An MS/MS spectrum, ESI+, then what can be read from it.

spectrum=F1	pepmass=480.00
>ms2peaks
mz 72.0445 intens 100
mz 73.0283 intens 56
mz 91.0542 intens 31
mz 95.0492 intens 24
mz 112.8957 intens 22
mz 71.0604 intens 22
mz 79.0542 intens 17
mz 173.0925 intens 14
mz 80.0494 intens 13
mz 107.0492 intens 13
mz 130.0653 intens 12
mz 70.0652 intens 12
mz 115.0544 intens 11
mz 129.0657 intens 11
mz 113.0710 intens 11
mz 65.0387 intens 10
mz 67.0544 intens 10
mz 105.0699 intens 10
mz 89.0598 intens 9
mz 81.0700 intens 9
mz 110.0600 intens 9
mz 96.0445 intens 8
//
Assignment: Small ions: 173.0925 C7H13N2O3+, 130.0653 C9H8N+, 129.0657 C5H9N2O2+, 115.0544 C9H7+, 113.0710 C5H9N2O+, 110.0600 C6H8NO+, 107.0492 C7H7O+, 105.0699 C8H9+, 96.0445 C5H6NO+, 95.0492 C6H7O+, 91.0542 C7H7+, 89.0598 C4H9O2+, 81.0700 C6H9+, 80.0494 C5H6N+, 79.0542 C6H7+, 73.0283 C3H5O2+, 72.0445 C3H6NO+, 71.0604 C3H7N2+, 70.0652 C4H8N+, 67.0544 C5H7+, 65.0387 C5H5+. Possible markers: 91.0542 (benzyl or tropylium). Formula: undetermined. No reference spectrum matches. Observed at 2.8 min.

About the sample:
Study organism: Water
Preparation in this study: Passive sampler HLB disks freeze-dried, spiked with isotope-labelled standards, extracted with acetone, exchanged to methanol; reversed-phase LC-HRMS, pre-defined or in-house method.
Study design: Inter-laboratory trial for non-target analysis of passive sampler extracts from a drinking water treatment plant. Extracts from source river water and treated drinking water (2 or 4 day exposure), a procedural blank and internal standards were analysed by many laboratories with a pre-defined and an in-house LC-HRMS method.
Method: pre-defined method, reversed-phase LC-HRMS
Material: river water passive sampler extract
